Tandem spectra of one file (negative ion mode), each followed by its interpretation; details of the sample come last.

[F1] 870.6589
101.0214: 11; 101.9375: 6; 149.0468: 7 "C5H9O5-"; 152.9937: 15; 153.0053: 10; 158.9810: 8; 179.0598: 9; 279.2331: 24 "C18H31O2-"; 367.3581: 67 "C24H47O2-"; 367.4176: 6; 368.3651: 13; 369.3569: 9; 415.2292: 11; 502.3523: 9 "C23H53NO8P-"; 503.3551: 30; 505.3687: 7 "C27H54O6P-"; 521.3632: 28 "C27H54O7P-"; 644.5453: 7; 644.6061: 21 "C39H83NO3P-"; 645.1490: 5; 662.6188: 8; 783.6087: 49; 784.6012: 15 "C48H83NO5P- (CH10O4 lost)"; 785.5974: 7; 824.6623: 100; 825.6623: 59; 826.6589: 12; 827.6254: 5
Result: Ion formula probably C49H93NO9P-. (p = 0.77). RT = 328 s Energy setting: 20.

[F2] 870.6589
101.0228: 7; 149.0416: 6; 152.9964: 24; 178.8397: 4; 179.0589: 6; 264.8270: 5; 279.2387: 17; 280.7517: 7; 367.3536: 61; 368.3571: 13; 369.3668: 4; 415.2210: 9; 503.3532: 38; 504.2958: 6; 504.3270: 14; 521.3661: 27 "C27H53O9-"; 521.5803: 12; 644.6075: 25; 645.5781: 9 "C42H77O4-"; 646.5928: 5; 662.5762: 10 "C41H76NO5-"; 782.5692: 11; 783.5932: 66 "C45H83O10- (C4H9NO lost)"; 784.2926: 8; 784.5822: 27; 824.6691: 100 "C48H90NO9- (CH2O2 lost)"; 825.6672: 86; 826.6610: 12
Result: Ion formula probably C49H92NO11-. A better scan would help confirm this. (p = 0.78). RT = 328 s Energy setting: 20.

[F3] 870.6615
113.0298: 4; 119.0343: 3; 152.9965: 12; 179.0514: 6 "C13H7O-"; 180.0606: 4; 266.9749: 4; 367.3545: 50; 367.3719: 17; 368.3504: 15 "C23H46NO2-"; 368.3730: 25; 415.2329: 8 "C21H35O8-"; 416.2351: 3; 503.3546: 18 "C27H51O8-"; 504.3434: 10; 505.3814: 6; 521.3694: 4 "C27H53O9-"; 522.3507: 12; 644.5847: 15 "C38H78NO6-"; 646.6172: 5 "C42H80NO3-"; 662.6116: 6 "C42H80NO4-"; 663.6183: 4; 664.6253: 6 "C42H82NO4-"; 783.5962: 40 "C45H83O10- (C4H9NO lost)"; 784.6140: 9 "C48H82NO7- (CH10O4 lost)"; 784.6545: 11; 824.6650: 100 "C48H90NO9- (CH2O2 lost)"; 825.6725: 55; 826.6607: 11
Result: Ion formula probably C49H92NO11-. (p = 0.58). RT = 329 s Energy setting: 20.

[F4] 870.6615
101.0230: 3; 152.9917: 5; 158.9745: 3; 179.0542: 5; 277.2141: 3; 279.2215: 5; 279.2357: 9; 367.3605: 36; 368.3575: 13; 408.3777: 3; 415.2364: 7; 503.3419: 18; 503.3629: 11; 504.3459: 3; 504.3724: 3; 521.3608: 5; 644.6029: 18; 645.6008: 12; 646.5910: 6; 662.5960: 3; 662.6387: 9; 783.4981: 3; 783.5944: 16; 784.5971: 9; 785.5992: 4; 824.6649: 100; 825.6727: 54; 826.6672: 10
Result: Ion formula probably C49H93NO9P-. RT = 329 s Energy setting: 20.

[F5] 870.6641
101.0272: 8; 152.9957: 8; 153.0052: 9 "C3H5O7-"; 279.2245: 9; 279.2384: 8; 280.2290: 12 "C17H30NO2-"; 289.2231: 8; 338.3513: 9; 367.3547: 54 "C24H47O2-"; 368.3631: 21; 408.3673: 8 "C29H46N-"; 415.2224: 7; 503.3544: 17 "C27H51O8-"; 504.3579: 20 "C26H50NO8-"; 644.6119: 15 "C46H78N-"; 645.6078: 12 "C39H81O6-"; 646.6031: 6 "C38H80NO6-"; 662.6118: 19 "C42H80NO4-"; 663.6036: 9 "C46H79O2-"; 783.5876: 66; 784.5942: 10 "C44H82NO10- (C5H10O lost)"; 824.5786: 11; 824.6669: 100 "C48H90NO9- (CH2O2 lost)"; 824.7443: 8; 825.5770: 7; 825.6660: 44; 825.9084: 10; 826.6545: 6
Result: Ion formula probably C49H92NO11-. (p = 0.56). RT = 329 s Energy setting: 20.

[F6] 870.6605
101.0266: 5; 113.0239: 8 "C5H5O3-"; 152.9906: 12; 279.2318: 7 "C18H31O2-"; 367.3581: 63 "C24H47O2-"; 368.3645: 11; 384.3582: 16; 415.2380: 10; 503.3618: 48 "C27H51O8-"; 503.4258: 15; 504.3351: 10; 504.3694: 11; 521.3692: 16 "C27H53O9-"; 616.5809: 13; 644.5749: 10; 644.6575: 5; 645.6129: 14 "C43H81O3-"; 646.5955: 9 "C38H80NO6-"; 662.6031: 17; 782.5882: 6 "C48H80NO7- (CH12O4 lost)"; 783.5784: 61; 784.5880: 30; 811.6373: 11 "C47H87O10- (C2H5NO lost)"; 824.6630: 100 "C48H90NO9- (CH2O2 lost)"; 825.6650: 77; 826.6649: 12; 828.5769: 7; 857.5807: 4
Result: Ion formula probably C49H92NO11-. A better scan would help confirm this. (p = 0.78). RT = 330 s Energy setting: 20.

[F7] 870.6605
101.0249: 9 "C4H5O3-"; 152.9918: 13; 194.9236: 4; 277.2236: 8; 279.2364: 10; 280.2395: 9; 337.3544: 7; 367.3483: 11; 367.3715: 17; 368.3730: 5; 408.3624: 6; 415.2279: 16; 503.3393: 25; 503.3707: 7 "C31H51O5-"; 504.3434: 28 "C26H51NO6P-"; 504.5177: 9 "C34H66NO-"; 521.3616: 23 "C27H54O7P-"; 522.3779: 4 "C30H52NO6-"; 644.5817: 48 "C38H78NO6-"; 645.6111: 7; 662.6222: 6; 663.6137: 5 "C46H79O2-"; 663.6441: 7 "C47H83O-"; 783.5887: 51 "C45H84O8P- (C4H9NO lost)"; 784.5811: 26 "C44H83NO8P- (C5H10O lost)"; 824.6609: 100; 825.6714: 85; 826.6675: 7
Result: Ion formula probably C49H93NO9P-. A better scan would help confirm this. (p = 0.76). RT = 330 s Energy setting: 20.

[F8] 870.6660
113.0234: 9 "C5H5O3-"; 119.0429: 8; 152.9956: 25; 279.2335: 33 "C18H31O2-"; 280.2424: 7; 326.3033: 8 "C20H40NO2-"; 367.3593: 70 "C24H47O2-"; 368.3698: 21; 415.2291: 6 "C28H31O3-"; 416.2276: 6 "C20H34NO8-"; 499.9789: 6; 503.3286: 55; 503.3572: 25 "C27H51O8-"; 504.3453: 11; 521.3513: 19; 521.3858: 8 "C31H53O6-"; 644.5699: 7; 644.6161: 7; 645.6024: 21; 646.6102: 5 "C42H80NO3-"; 662.6329: 6; 663.6194: 5; 770.2820: 18; 783.5967: 85 "C45H83O10- (C4H9NO lost)"; 783.6702: 7 "C47H91O8- (C2HNO3 lost)"; 784.5941: 39 "C44H82NO10- (C5H10O lost)"; 824.6661: 100 "C48H90NO9- (CH2O2 lost)"; 825.6569: 50
Result: Likely the lipid HexCer 42:2;O3 (C48H91NO9, [M+HCOO]-). (p = 0.76). RT = 331 s Energy setting: 20.

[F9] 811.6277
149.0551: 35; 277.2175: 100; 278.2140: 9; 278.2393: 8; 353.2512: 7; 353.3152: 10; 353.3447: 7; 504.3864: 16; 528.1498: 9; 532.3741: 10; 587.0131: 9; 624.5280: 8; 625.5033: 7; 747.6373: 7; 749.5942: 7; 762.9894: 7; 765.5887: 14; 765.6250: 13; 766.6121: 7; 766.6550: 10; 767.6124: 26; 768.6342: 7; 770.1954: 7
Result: Losses from the precursor: CH2O2 to 765.6250, C2H6O to 765.5887. RT = 331 s Energy setting: 20.

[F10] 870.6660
101.0192: 28; 113.0212: 27; 152.9945: 22; 278.2315: 5 "C14H32NO4-"; 279.2279: 27; 280.2337: 5; 285.3083: 6; 306.2666: 6 "C16H36NO4-"; 325.3270: 5; 328.9327: 5; 367.3604: 90 "C24H47O2-"; 368.3529: 9 "C23H46NO2-"; 503.3553: 49 "C27H51O8-"; 504.3564: 21; 521.3504: 8; 522.3740: 4; 644.6068: 18; 662.5999: 6; 662.6360: 7; 781.5575: 4; 783.5875: 62; 784.5977: 22 "C44H82NO10- (C5H10O lost)"; 824.6556: 100 "C48H90NO9- (CH2O2 lost)"; 824.7381: 5; 825.6560: 56; 826.6536: 12; 826.7009: 5; 843.1063: 4
Result: Likely the lipid HexCer 42:2;O3 (C48H91NO9, [M+HCOO]-). A better scan would help confirm this. (p = 0.71). RT = 331 s Energy setting: 20.

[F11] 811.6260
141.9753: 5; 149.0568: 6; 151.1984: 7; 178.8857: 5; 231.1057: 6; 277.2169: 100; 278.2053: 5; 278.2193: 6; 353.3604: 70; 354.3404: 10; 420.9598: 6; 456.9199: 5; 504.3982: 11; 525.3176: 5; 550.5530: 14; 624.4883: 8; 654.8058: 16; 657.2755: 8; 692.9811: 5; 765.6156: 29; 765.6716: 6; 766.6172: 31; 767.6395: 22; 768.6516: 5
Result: Losses from the precursor: CO2 to 767.6395, CH2O2 to 765.6156. RT = 332 s Energy setting: 20.

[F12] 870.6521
139.8889: 4; 152.9950: 33 "C3H6O5P-"; 171.0113: 5; 186.0355: 5; 279.2285: 23; 279.2471: 9; 310.3545: 4; 367.3423: 59; 367.3585: 97 "C24H47O2-"; 368.3543: 24 "C23H46NO2-"; 368.3827: 17; 415.2193: 9; 416.2429: 5; 465.3997: 8; 503.3474: 49 "C27H52O6P-"; 504.3608: 28; 521.3645: 27; 523.3633: 5; 617.6282: 6 "C42H81O2-"; 644.5977: 20 "C42H78NO3-"; 663.6219: 7; 783.5975: 100 "C45H84O8P- (C4H9NO lost)"; 784.5466: 6 "C43H79NO9P- (C6H14 lost)"; 784.5930: 20 "C44H83NO8P- (C5H10O lost)"; 785.5861: 10 "C48H82O6P- (CH11NO3 lost)"; 824.6609: 77; 825.6774: 24; 826.6857: 27
Result: A weak lead: PE O-42:3, C47H90NO7P, [M+CH3COO]-. A better scan would help confirm this. (p = 0.52). RT = 332 s Energy setting: 20.

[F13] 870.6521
115.8602: 5; 152.9996: 20; 155.0041: 12; 168.1368: 5; 255.9068: 5; 279.2240: 12; 279.2385: 22; 365.3360: 4; 367.3586: 100 "C24H47O2-"; 368.3579: 34; 415.2245: 15; 434.2428: 6; 452.3770: 7 "C27H50NO4-"; 503.3387: 38; 521.3668: 20; 522.3691: 5; 644.5839: 32 "C38H78NO6-"; 645.6216: 6 "C43H81O3-"; 663.6208: 9; 783.5865: 67 "C45H84O8P- (C4H9NO lost)"; 783.6545: 11; 784.5952: 58 "C48H83NO5P- (CH10O4 lost)"; 784.7635: 22; 798.5633: 10 "C44H81NO9P- (C5H12 lost)"; 824.6617: 64; 825.6390: 25 "C48H90O8P- (CH3NO lost)"; 826.6240: 8; 826.6859: 14
Result: A weak lead: PE O-42:3, C47H90NO7P, [M+CH3COO]-. A better scan would help confirm this. (p = 0.53). RT = 332 s Energy setting: 20.

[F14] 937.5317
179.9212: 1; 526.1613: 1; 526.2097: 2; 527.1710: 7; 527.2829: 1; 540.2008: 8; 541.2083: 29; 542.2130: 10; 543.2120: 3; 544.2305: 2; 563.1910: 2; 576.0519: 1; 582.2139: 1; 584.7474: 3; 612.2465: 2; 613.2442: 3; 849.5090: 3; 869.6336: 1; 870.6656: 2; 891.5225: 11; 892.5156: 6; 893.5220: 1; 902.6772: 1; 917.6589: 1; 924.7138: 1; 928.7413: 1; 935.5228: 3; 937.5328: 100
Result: Losses from the precursor: CH3NO to 892.5156, CH2O2 to 891.5225. RT = 333 s Energy setting: 20.

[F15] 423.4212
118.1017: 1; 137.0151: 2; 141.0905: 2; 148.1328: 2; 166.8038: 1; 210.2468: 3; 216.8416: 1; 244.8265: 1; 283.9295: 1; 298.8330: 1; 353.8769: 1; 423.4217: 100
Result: Ion formula C28H55O2-; adduct and structure open. A better scan would help confirm this. RT = 347 s Energy setting: 20.

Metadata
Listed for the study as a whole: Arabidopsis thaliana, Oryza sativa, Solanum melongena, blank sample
Acquired on: Waters XEVO-G2QTOF
Dataset: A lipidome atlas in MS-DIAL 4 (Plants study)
